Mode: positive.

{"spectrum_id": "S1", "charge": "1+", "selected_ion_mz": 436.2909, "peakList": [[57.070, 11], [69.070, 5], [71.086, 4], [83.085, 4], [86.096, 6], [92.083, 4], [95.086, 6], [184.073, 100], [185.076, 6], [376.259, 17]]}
Small ions: 95.086 C7H11+, 86.096 C5H12N+, 69.070 C5H9+, 57.070 C4H9+. RT = 14.0 min

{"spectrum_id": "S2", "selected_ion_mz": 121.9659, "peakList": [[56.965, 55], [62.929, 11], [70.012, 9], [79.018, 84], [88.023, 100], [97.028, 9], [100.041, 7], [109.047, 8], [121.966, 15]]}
No confident match or formula. RT = 18.0 min

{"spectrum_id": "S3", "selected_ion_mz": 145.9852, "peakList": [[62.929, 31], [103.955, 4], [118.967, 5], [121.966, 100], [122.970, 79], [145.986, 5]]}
Reads as inorganic or metal-containing ion. Estimated probability 0.80. RT = 18.0 min

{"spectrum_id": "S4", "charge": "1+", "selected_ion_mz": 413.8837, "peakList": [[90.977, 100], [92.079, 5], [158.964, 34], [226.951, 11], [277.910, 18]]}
Reads as inorganic or metal-containing ion. Estimated probability 0.80. RT = 18.0 min

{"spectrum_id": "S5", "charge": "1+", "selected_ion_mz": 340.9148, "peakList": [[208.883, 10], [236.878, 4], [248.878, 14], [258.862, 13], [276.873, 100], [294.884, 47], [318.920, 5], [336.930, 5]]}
Reads as inorganic or metal-containing ion. Estimated probability 0.80. RT = 18.0 min

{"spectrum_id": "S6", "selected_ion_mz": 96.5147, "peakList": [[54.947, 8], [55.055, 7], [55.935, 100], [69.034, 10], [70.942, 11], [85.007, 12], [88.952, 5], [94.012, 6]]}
No confident match or formula. RT = 18.2 min

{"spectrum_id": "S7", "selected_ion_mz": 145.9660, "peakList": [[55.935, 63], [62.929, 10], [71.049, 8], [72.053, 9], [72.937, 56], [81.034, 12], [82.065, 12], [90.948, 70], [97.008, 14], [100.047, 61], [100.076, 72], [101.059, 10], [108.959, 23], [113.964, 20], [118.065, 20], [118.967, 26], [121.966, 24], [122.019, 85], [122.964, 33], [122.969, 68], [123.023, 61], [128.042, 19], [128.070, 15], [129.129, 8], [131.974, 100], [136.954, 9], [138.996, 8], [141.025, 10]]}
Not annotated. RT = 18.2 min

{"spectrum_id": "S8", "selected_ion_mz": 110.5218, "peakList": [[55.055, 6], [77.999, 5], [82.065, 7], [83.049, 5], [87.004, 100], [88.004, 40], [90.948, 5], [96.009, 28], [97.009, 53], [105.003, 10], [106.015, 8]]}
No confident match or formula. RT = 18.7 min

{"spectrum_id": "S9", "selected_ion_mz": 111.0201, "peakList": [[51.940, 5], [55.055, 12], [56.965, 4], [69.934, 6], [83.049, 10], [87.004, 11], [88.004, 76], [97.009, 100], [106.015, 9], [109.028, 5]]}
Unknown. RT = 18.7 min

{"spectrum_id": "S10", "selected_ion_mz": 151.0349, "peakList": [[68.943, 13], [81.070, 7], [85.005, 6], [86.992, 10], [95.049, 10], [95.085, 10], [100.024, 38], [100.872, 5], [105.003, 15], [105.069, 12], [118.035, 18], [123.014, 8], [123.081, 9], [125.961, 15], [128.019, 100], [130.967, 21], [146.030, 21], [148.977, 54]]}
Small ions: 95.049 C6H7O+. RT = 18.8 min

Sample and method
Species: Homo sapiens
Preparation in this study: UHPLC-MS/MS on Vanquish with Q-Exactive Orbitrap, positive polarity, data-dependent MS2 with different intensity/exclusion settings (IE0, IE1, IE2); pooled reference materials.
Run details: material: breast milk; method: LC-MS/MS positive, data-dependent MS2 setting IE2
Data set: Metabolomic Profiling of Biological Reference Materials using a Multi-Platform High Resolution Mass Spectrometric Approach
